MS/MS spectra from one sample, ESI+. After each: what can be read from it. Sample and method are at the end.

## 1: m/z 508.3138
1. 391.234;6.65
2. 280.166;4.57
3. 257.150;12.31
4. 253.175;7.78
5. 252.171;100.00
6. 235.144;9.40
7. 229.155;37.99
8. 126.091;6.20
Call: Tentatively Syringolin C, CCC(C)C(NC(=O)NC(C(=O)O)C(C)C)C(=O)NC1C=CCCNC(=O)C=CC(C(C)C)NC1=O or a related isomer (C25H41N5O6, [M+H]+). Class: Carboxylic acids and derivatives. Estimated probability 0.59. Retention 3.6 min.
Chance of each structure for C25H41N5O6 [M+H]+: Syringolin C, CCC(C)C(NC(=O)NC(C(=O)O)C(C)C)C(=O)NC1C=CCCNC(=O)C=CC(C(C)C)NC1=O, p=59%; not listed, p=41%
Peak assignments: 126.091 = C7H12NO+; 229.155 = C11H21N2O3+; 235.144 = C13H19N2O2+; 252.171 = C13H22N3O2+; 257.150 = C12H21N2O4+; 280.166 = C14H22N3O3+; 391.234 = C20H31N4O4+

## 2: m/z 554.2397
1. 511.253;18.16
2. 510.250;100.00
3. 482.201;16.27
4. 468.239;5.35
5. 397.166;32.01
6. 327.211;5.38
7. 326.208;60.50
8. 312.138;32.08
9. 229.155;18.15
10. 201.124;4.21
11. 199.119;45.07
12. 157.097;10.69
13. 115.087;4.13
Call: Precursor loses CO2 to 510.250. Small ions: 157.097 C7H13N2O2+. Formula: undetermined. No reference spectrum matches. Retention 3.2 min.

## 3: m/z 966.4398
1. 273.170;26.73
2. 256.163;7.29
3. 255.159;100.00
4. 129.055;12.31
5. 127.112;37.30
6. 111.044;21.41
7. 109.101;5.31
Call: Small ions: 129.055 C6H9O3+, 127.112 C8H15O+, 111.044 C6H7O2+, 109.101 C8H13+. Formula: undetermined. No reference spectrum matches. Retention 3.7 min.

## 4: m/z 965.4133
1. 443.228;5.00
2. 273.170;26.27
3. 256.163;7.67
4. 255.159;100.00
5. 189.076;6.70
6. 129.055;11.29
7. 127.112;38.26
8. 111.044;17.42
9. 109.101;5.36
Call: Small ions: 129.055 C6H9O3+, 127.112 C8H15O+, 111.044 C6H7O2+, 109.101 C8H13+. Formula: undetermined. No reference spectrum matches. Retention 3.3 min.

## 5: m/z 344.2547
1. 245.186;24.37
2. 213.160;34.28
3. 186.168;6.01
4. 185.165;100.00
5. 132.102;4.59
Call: Tentatively Ile-Val-Leu, CCC(C)C(N)C(=O)NC(C(=O)NC(CC(C)C)C(=O)O)C(C)C or a related isomer (C17H33N3O4, [M+H]+). Class: Polypeptides. Estimated probability 0.50. Retention 3.9 min.
Peak assignments: 132.102 = C6H14NO2+; 185.165 = C10H21N2O+; 213.160 = C11H21N2O2+; 245.186 = C12H25N2O3+

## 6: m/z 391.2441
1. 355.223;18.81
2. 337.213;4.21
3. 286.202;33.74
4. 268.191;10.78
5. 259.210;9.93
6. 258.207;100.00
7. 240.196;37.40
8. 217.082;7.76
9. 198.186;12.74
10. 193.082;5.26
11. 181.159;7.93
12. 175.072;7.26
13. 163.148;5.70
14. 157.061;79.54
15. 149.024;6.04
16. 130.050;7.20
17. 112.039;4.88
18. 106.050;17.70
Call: Precursor loses 2 H2O to 355.223. Small ions: 163.148 C12H19+, 157.061 C6H9N2O3+, 130.050 C5H8NO3+, 106.050 C3H8NO3+. Formula: undetermined. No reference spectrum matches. Retention 5.2 min.

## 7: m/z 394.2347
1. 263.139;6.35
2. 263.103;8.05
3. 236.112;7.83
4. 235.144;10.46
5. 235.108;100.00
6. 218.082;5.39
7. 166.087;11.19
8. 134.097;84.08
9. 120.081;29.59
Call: C20H32N3O5+; most likely C20H31N3O5 as [M+H]+. No structure assigned. Estimated probability 0.71. Retention 3.1 min.
Peak assignments: 120.081 = C8H10N+; 134.097 = C9H12N+; 166.087 = C9H12NO2+; 218.082 = C12H12NO3+; 235.108 = C12H15N2O3+; 235.144 = C13H19N2O2+; 263.103 = C13H15N2O4+; 263.139 = C14H19N2O3+

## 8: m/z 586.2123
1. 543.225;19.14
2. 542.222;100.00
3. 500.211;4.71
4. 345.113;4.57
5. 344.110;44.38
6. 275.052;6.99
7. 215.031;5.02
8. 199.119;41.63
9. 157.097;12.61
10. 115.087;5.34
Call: Tentative composition C23H36N7O7S2+. Estimated probability 0.68. Retention 3.2 min.
Peak assignments: 115.087 = C5H11N2O+; 157.097 = C7H13N2O2+; 199.119 = C8H15N4O2+; 500.211 = C20H34N7O4S2+; 542.222 = C22H36N7O5S2+

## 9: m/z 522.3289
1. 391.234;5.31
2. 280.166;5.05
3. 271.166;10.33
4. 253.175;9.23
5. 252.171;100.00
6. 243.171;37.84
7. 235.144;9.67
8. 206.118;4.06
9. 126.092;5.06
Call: Tentatively Syringolin F, CCC(C)C(NC(=O)NC(C(=O)NC1C=CCCNC(=O)C=CC(C(C)C)NC1=O)C(C)CC)C(=O)O or a related isomer (C26H43N5O6, [M+H]+). Class: Carboxylic acids and derivatives. Estimated probability 0.52. Retention 4.0 min.
Chance of each structure for C26H43N5O6 [M+H]+: Syringolin F, CCC(C)C(NC(=O)NC(C(=O)NC1C=CCCNC(=O)C=CC(C(C)C)NC1=O)C(C)CC)C(=O)O, p=18%; not listed, p=82%
Peak assignments: 126.092 = C7H12NO+; 206.118 = C12H16NO2+; 235.144 = C13H19N2O2+; 243.171 = C12H23N2O3+; 252.171 = C13H22N3O2+; 271.166 = C13H23N2O4+; 280.166 = C14H22N3O3+; 391.234 = C20H31N4O4+

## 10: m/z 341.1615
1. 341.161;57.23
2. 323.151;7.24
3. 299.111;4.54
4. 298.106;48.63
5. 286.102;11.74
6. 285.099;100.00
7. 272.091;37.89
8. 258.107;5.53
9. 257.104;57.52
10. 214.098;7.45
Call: Tentative composition C18H21N4O3+. Estimated probability 0.65. Retention 4.7 min.
Peak assignments: 214.098 = C12H12N3O+; 257.104 = C13H13N4O2+; 272.091 = C13H12N4O3+•; 285.099 = C14H13N4O3+; 298.106 = C15H14N4O3+•; 323.151 = C18H19N4O2+; 341.161 = C18H21N4O3+ (precursor)

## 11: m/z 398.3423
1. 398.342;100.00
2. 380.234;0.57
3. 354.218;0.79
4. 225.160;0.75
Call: Tentative composition C27H44NO+. Retention 4.9 min.

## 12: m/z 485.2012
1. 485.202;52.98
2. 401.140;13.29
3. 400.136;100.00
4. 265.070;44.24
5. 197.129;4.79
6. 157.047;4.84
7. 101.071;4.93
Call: Ranked ion formulas (unconfirmed): C22H30N4NaO7+ (score 0.09, explains 92%). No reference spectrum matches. Retention 3.4 min.

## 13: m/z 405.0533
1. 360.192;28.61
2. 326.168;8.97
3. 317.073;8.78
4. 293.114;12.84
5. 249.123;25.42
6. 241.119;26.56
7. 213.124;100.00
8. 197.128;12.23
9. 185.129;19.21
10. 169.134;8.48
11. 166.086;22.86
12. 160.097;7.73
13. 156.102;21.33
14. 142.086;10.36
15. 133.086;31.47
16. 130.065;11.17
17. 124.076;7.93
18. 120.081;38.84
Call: Small ions: 169.134 C9H17N2O+, 160.097 C7H14NO3+, 156.102 C8H14NO2+, 142.086 C7H12NO2+, 133.086 C6H13O3+, 130.065 C9H8N+, 124.076 C7H10NO+, 120.081 C8H10N+. Commonly read as 133.086 (polyethylene glycol unit), 120.081 (phenylalanine immonium), though other structures fit. Formula: undetermined. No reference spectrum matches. Retention 3.3 min.

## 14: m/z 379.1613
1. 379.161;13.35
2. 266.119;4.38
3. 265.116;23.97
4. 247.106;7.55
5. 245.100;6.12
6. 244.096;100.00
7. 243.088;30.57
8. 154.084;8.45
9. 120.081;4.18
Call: Tentatively 1,5-dihydroriboflavin, Cc1cc2c(cc1C)N(CC(O)C(O)C(O)CO)c1[nH]c(=O)[nH]c(=O)c1N2 (C17H22N4O6, [M+H]+). Estimated probability 0.51. Retention 3.4 min.
Chance of each structure for C17H22N4O6 [M+H]+: 1,5-dihydroriboflavin, Cc1cc2c(cc1C)N(CC(O)C(O)C(O)CO)c1[nH]c(=O)[nH]c(=O)c1N2, p=51%; not listed, p=49%
Peak assignments: 120.081 = C8H10N+; 243.088 = C12H11N4O2+; 244.096 = C12H12N4O2+•; 379.161 = C17H23N4O6+ (precursor)

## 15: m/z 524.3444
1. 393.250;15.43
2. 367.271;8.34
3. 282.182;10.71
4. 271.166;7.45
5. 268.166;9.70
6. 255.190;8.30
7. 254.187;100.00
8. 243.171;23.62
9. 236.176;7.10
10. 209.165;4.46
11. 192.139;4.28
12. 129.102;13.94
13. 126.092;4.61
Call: Tentatively Syringolin G, CCC(C)C(NC(=O)NC(C(=O)NC1CCCCNC(=O)C=CC(C(C)C)NC1=O)C(C)CC)C(=O)O or a related isomer (C26H45N5O6, [M+H]+). Class: Carboxylic acids and derivatives. Estimated probability 0.51. Retention 4.0 min.
Peak assignments: 126.092 = C7H12NO+; 129.102 = C6H13N2O+; 192.139 = C12H18NO+; 209.165 = C12H21N2O+; 236.176 = C13H22N3O+; 243.171 = C12H23N2O3+; 254.187 = C13H24N3O2+; 268.166 = C13H22N3O3+; 271.166 = C13H23N2O4+; 282.182 = C14H24N3O3+; 367.271 = C19H35N4O3+; 393.250 = C20H33N4O4+

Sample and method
Source: Pseudomonas sp. NP10-3
MS platform: Q Exactive
Study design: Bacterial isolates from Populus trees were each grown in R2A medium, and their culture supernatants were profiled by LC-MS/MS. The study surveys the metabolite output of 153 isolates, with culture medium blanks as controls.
Sample: material: culture supernatant; medium: R2A; method: C18 reverse phase, positive mode, Q Exactive; extract: methanol-water (1:1); strain: Pseudomonas sp. NP10-3
Dataset: Populus trees 153 microbial isolates
